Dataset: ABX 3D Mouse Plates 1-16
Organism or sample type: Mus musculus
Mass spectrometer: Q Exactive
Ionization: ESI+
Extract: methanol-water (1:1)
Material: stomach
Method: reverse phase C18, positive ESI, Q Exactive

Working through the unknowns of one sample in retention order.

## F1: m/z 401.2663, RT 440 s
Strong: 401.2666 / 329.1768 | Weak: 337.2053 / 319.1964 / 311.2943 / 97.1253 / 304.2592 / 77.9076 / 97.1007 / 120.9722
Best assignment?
The ion is C23H38NaO4+. This ion alone may not settle the call.

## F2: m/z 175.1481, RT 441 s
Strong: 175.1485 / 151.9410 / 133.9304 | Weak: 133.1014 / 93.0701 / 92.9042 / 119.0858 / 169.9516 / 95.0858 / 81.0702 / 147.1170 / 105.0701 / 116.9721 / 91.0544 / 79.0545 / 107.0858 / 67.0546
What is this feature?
The ion is C13H19+.

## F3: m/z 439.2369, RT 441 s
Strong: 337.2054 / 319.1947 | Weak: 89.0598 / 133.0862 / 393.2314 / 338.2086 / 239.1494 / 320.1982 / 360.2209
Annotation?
Losses from the precursor: CH2O2 to 393.2314. Low-mass fragments fit 133.0862 C6H13O3+, 89.0598 C4H9O2+.

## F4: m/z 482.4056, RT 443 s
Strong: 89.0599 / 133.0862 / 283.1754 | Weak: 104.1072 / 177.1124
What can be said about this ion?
Likely formula C25H52O7 ([M+NH4]+, ion C25H56NO7+). Estimated probability 0.76.
Peak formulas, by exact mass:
- 283.1754 C12H27O7+
Possible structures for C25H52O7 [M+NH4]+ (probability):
- CCCCCCCCCCCCCOCCOCCOCCOCCOCCOCCO, p=0.12
- CCCCCCCCCCCC(C)OCCOCCOCCOCCOCCOCCO (in silico), p=0.06
- CCCCCCCC(CCCCC)OCCOCCOCCOCCOCCOCCO, p=0.04
- none of these, p=0.78

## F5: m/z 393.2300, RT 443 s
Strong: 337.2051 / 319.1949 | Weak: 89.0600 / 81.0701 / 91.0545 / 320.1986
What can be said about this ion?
Low-mass fragments fit 91.0545 C7H7+, 89.0600 C4H9O2+, 81.0701 C6H9+.

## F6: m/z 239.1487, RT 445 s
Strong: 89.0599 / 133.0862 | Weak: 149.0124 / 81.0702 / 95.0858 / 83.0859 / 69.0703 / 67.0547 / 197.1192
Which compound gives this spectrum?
[M+H]+ of C10H22O6, probably pentaethylene glycol, OCCOCCOCCOCCOCCO. Class: Organooxygen compounds. Estimated probability 0.85.
Peak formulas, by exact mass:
- 133.0862 C6H13O3+ (*CCOCCOCCO)
- 95.0858 C7H11+
- 89.0599 C4H9O2+ (*CCOCCO)
- 83.0859 C6H11+
- 81.0702 C6H9+
- 69.0703 C5H9+
- 67.0547 C5H7+
Possible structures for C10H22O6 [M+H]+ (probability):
- pentaethylene glycol, OCCOCCOCCOCCOCCO, p=0.85
- none of these, p=0.15

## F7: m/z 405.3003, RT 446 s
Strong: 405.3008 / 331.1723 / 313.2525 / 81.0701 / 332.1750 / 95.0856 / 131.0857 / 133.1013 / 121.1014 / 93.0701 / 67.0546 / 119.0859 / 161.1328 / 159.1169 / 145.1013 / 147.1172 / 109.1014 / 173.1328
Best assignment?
The ion is C25H41O4+. Class: Glycerolipids. Estimated probability 1.00.
Peak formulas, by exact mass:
- 405.3008 precursor
- 313.2525 C22H33O+
- 173.1328 C13H17+
- 161.1328 C12H17+
- 159.1169 C12H15+
- 147.1172 C11H15+
- 145.1013 C11H13+
- 133.1013 C10H13+
- 131.0857 C10H11+
- 121.1014 C9H13+
- 119.0859 C9H11+
- 109.1014 C8H13+
- 95.0856 C7H11+
- 93.0701 C7H9+
- 81.0701 C6H9+
- 67.0546 C5H7+

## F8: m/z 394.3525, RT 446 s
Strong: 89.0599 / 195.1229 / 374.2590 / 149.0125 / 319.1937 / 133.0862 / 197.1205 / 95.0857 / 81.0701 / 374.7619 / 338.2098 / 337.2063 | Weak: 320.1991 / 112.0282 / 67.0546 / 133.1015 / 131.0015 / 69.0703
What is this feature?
The ion is C21H48NO5+. This scan alone may not settle the call.

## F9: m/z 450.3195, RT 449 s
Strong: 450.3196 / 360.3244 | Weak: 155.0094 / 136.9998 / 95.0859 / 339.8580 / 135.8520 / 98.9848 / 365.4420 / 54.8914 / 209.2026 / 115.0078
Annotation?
Best ion formula, uncertain: C24H45NNaO5+. This scan alone may not settle the call. Estimated probability 0.72.
Peak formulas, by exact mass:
- 450.3196 precursor
- 360.3244 C22H43NNaO+
- 95.0859 C7H11+

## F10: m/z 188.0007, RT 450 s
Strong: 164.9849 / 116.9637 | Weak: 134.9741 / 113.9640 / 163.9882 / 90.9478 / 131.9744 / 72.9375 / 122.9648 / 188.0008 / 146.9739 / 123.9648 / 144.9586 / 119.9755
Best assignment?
Reads as inorganic or metal-containing ion. Estimated probability 0.80.

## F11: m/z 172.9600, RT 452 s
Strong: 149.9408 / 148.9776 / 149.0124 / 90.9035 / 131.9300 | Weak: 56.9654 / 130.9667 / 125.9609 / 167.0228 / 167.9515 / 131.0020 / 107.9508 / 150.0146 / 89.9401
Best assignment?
Reads as inorganic or metal-containing ion. Estimated probability 0.80.

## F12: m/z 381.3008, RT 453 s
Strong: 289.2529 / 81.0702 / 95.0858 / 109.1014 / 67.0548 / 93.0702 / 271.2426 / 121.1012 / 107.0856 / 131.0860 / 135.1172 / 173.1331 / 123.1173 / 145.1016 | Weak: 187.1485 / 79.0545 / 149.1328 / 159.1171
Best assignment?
Likely formula C23H40O4 ([M+H]+, ion C23H41O4+). Class: Glycerolipids. Estimated probability 0.97.
Peak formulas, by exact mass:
- 289.2529 C20H33O+
- 271.2426 C20H31+
- 187.1485 C14H19+
- 173.1331 C13H17+
- 159.1171 C12H15+
- 149.1328 C11H17+
- 145.1016 C11H13+
- 135.1172 C10H15+
- 131.0860 C10H11+
- 123.1173 C9H15+
- 121.1012 C9H13+
- 109.1014 C8H13+
- 107.0856 C8H11+
- 95.0858 C7H11+
- 93.0702 C7H9+
- 81.0702 C6H9+
- 79.0545 C6H7+
- 67.0548 C5H7+

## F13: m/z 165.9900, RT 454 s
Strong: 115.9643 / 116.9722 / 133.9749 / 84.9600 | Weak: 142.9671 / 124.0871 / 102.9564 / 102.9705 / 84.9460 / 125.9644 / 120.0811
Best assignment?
Reads as inorganic or metal-containing ion. Estimated probability 0.80.

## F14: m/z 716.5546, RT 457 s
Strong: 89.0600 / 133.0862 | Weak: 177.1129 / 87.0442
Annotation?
Likely formula C36H74O12 ([M+NH4]+, ion C36H78NO12+). Class: Organooxygen compounds. Estimated probability 0.75.
Peak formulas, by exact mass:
- 177.1129 C8H17O4+
- 133.0862 C6H13O3+
- 89.0600 C4H9O2+
- 87.0442 C4H7O2+
Possible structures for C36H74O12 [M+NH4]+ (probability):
- CCCCCCCCCCCCCCOCCOCCOCCOCCOCCOCCOCCOCCOCCOCCOCCO, p=0.46
- none of these, p=0.54

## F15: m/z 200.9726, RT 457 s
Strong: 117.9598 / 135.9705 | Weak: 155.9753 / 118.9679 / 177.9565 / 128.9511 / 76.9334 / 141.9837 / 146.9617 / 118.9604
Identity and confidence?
Reads as inorganic or metal-containing ion. Estimated probability 0.80.

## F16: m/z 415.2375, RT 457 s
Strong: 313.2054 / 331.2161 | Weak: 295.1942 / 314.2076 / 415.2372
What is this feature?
Formula candidates: C19H35N4O4S+ 0.51. If right, neutral C19H34N4O4S, [M+H]+. If C19H35N4O4S+: assigned ions: 331.2161 C15H31N4O2S+, 313.2054 C15H29N4OS+, 295.1942 C14H31O4S+.

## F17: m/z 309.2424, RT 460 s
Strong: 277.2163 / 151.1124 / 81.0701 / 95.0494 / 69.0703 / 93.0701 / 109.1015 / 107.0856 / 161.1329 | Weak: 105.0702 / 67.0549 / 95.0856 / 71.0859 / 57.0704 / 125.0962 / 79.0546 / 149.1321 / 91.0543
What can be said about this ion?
A weak lead: FA 18:3;O methyl ester, C19H32O3, [M+H]+. Estimated probability 0.62.
Peak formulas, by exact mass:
- 277.2163 C18H29O2+
- 161.1329 C12H17+
- 151.1124 C10H15O+
- 149.1321 C11H17+
- 125.0962 C8H13O+
- 109.1015 C8H13+
- 107.0856 C8H11+
- 105.0702 C8H9+
- 95.0856 C7H11+
- 95.0494 C6H7O+
- 93.0701 C7H9+
- 91.0543 C7H7+
- 81.0701 C6H9+
- 79.0546 C6H7+
- 71.0859 C5H11+
- 69.0703 C5H9+
- 67.0549 C5H7+
- 57.0704 C4H9+

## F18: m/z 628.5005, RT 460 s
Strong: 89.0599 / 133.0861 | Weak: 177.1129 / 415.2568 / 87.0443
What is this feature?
[M+NH4]+ of C32H66O10; a weak lead is CCCCCCCCCCCCCCOCCOCCOCCOCCOCCOCCOCCOCCOCCO or something close to it. Class: Organooxygen compounds. Estimated probability 0.66.
Peak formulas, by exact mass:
- 177.1129 C8H17O4+
- 133.0861 C6H13O3+
- 89.0599 C4H9O2+
- 87.0443 C4H7O2+
Possible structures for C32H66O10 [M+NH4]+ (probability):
- CCCCCCCCCCCCCCOCCOCCOCCOCCOCCOCCOCCOCCOCCO, p=0.66
- none of these, p=0.34

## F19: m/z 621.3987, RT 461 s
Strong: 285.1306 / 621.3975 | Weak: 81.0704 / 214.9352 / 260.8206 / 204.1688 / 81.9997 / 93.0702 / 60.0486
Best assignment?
Best ion formula, uncertain: C30H62KO10+. This ion alone may not settle the call.

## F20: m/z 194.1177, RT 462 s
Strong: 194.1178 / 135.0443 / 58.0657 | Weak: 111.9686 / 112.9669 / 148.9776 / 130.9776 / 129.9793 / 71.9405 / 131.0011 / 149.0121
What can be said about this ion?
Likely formula C11H16NO2 ([M]+, ion C11H16NO2+). Estimated probability 0.73.
Peak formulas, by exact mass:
- 194.1178 precursor
- 135.0443 C8H7O2+
- 58.0657 C3H8N+
Possible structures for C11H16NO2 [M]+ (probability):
- (4-carboxyphenyl)methyl-trimethylazanium, C[N+](C)(C)Cc1ccc(C(=O)O)cc1, p=0.51
- none of these, p=0.49

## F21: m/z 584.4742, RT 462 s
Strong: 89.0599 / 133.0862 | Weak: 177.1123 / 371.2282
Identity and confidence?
[M+NH4]+ of C30H62O9; a weak lead is CCCCCCCCCCCCCCOCCOCCOCCOCCOCCOCCOCCOCCO or something close to it. Class: Organooxygen compounds. Estimated probability 0.60.
Peak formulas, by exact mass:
- 371.2282 C16H35O9+
- 177.1123 C8H17O4+
- 133.0862 C6H13O3+
- 89.0599 C4H9O2+
Possible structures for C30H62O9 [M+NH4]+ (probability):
- CCCCCCCCCCCCCCOCCOCCOCCOCCOCCOCCOCCOCCO, p=0.60
- none of these, p=0.40

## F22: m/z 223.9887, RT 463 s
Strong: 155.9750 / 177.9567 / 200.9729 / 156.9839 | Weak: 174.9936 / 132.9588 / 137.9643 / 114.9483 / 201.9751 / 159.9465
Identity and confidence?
Reads as inorganic or metal-containing ion. Estimated probability 0.80.

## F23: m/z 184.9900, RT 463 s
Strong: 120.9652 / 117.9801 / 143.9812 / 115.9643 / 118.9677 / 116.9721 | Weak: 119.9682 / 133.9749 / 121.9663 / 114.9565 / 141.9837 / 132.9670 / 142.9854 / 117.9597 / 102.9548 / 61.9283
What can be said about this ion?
Reads as inorganic or metal-containing ion. Estimated probability 0.80.

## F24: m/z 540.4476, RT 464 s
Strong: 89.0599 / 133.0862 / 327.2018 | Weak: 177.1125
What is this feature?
[M+NH4]+ of C28H58O8; a weak lead is CCCCCCCCCCCCCCOCCOCCOCCOCCOCCOCCOCCO or something close to it. Class: Organooxygen compounds. Estimated probability 0.61.
Peak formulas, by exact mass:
- 327.2018 C14H31O8+
Possible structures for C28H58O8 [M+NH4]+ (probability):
- CCCCCCCCCCCCCCOCCOCCOCCOCCOCCOCCOCCO, p=0.61
- none of these, p=0.39

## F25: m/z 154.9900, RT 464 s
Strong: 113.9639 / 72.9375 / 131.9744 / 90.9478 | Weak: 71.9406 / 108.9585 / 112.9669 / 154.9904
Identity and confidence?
Reads as inorganic or metal-containing ion. Estimated probability 0.80.
